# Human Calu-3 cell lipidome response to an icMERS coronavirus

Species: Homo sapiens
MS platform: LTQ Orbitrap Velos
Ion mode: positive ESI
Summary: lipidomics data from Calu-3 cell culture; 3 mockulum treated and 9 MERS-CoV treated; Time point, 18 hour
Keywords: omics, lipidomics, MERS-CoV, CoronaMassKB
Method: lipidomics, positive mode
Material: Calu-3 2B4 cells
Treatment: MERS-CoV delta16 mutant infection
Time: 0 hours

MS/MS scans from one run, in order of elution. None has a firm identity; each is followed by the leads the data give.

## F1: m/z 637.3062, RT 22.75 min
[581.2433, 100] "C29H43O8P2+ (loss of C4H8)"; [525.1808, 38] "C25H35O8P2+ (loss of C8H16)"; [393.0869, 16] "C15H23O8P2+"; [637.3063, 12] "C33H51O8P2+ (precursor)"; [337.0240, 6] "C11H15O8P2+"; [469.1180, 4] "C21H27O8P2+ (loss of C12H24)"
ID: Tentative composition C33H51O8P2+. Another ion of the same compound would help confirm this. Confidence 0.72.

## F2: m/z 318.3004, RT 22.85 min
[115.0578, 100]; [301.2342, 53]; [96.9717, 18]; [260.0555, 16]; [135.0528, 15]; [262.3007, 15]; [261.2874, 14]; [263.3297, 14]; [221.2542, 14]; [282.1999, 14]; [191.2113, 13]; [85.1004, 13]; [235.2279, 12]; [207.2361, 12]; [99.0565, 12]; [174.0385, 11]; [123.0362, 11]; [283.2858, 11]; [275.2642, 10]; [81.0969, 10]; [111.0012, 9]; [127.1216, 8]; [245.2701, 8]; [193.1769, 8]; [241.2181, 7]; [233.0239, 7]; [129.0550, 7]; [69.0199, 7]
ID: Tentative composition C18H40NO3+. Much of the strong signal is not assigned to this ion.

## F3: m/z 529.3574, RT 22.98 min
[408.3449, 100] "C23H44N4O2+•"; [121.9866, 24]; [511.6989, 4]
ID: Likely formula C30H49N4O2S ([M]+, ion C30H49N4O2S+). This scan alone may not settle the call. Confidence 0.82.
Ranked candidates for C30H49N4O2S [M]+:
  CCCCCCCCC=CCCCCCCCC(=O)OCCc1sc[n+](Cc2cnc(C)nc2N)c1C (in silico), p=0.11
  not listed, p=0.89

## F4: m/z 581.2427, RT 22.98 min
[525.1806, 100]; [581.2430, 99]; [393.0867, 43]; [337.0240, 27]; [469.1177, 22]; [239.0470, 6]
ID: Mass differences fit C4H8 to 525.1806. Formula candidates: C30H37N4O6S+, score 0.09.

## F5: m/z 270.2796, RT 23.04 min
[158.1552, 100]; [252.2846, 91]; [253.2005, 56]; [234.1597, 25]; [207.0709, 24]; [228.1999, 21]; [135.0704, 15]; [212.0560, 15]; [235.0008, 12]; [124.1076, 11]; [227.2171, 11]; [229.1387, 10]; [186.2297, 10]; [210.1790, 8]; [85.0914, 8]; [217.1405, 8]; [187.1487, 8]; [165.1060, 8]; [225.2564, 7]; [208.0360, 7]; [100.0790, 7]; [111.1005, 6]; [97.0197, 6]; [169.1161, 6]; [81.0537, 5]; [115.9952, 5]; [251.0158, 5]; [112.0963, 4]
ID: Tentative composition C17H36NO+. This scan alone may not settle the call.

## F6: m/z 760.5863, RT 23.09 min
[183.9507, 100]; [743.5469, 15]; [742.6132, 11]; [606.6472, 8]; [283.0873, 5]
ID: Tentative composition C42H83NO8P+. Much of the strong signal is not assigned to this ion.

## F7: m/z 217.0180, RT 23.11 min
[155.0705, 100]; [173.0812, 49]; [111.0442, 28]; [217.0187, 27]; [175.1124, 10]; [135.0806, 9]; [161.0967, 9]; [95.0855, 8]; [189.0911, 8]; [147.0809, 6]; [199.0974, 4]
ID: Fragments with one fitting formula: 111.0442 C6H7O2+.

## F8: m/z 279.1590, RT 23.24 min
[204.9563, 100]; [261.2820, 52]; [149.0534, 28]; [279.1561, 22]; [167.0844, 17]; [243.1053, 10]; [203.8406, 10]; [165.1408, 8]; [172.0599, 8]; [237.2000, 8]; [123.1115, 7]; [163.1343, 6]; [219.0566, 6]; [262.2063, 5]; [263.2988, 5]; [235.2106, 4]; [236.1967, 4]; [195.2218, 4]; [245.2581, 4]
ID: Composition C16H23O4+; not identified further. This scan alone may not settle the call. Much of the strong signal is not assigned to this ion.

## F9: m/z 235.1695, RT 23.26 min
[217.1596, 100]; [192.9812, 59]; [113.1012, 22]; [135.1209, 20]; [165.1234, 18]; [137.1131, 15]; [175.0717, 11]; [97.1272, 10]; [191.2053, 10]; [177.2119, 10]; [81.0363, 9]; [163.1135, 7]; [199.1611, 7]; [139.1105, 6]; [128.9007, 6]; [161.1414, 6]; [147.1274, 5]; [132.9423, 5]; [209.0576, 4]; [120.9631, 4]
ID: Composition C15H23O2+; not identified further. Much of the strong signal is not assigned to this ion.

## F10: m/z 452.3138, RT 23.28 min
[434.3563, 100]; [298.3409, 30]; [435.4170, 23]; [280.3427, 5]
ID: Composition C22H47NO6P+; not identified further. This scan alone may not settle the call. Much of the strong signal is not assigned to this ion.

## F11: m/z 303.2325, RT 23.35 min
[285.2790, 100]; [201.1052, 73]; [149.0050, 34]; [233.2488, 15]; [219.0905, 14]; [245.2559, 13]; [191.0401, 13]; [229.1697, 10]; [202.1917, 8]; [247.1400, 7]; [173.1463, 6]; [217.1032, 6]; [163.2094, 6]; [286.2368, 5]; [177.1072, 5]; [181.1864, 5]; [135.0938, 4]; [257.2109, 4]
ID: Tentative composition C20H31O2+. This scan alone may not settle the call. Much of the strong signal is not assigned to this ion.

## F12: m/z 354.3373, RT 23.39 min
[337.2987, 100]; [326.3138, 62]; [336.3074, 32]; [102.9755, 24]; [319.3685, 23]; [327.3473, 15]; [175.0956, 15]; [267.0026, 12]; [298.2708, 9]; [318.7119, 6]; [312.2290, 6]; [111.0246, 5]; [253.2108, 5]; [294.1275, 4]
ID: Tentative composition C22H44NO2+.

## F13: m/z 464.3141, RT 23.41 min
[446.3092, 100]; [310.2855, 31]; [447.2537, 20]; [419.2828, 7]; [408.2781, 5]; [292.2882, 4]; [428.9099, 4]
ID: Composition C23H47NO6P+; not identified further. This scan alone may not settle the call.

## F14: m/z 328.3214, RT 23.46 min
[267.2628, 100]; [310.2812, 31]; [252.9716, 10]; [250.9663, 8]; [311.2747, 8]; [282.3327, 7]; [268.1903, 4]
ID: Tentative composition C20H42NO2+. Much of the strong signal is not assigned to this ion.

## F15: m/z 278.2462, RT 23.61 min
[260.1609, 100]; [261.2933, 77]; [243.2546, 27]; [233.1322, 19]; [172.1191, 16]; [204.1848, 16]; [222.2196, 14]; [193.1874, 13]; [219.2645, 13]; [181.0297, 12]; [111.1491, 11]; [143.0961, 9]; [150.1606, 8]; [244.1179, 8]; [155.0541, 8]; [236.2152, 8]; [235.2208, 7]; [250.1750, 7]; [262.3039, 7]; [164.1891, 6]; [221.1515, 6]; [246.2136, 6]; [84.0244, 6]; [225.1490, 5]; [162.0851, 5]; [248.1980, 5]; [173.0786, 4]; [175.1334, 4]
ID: Tentative composition C16H33NNaO+. Another ion of the same compound would help confirm this. Much of the strong signal is not assigned to this ion.
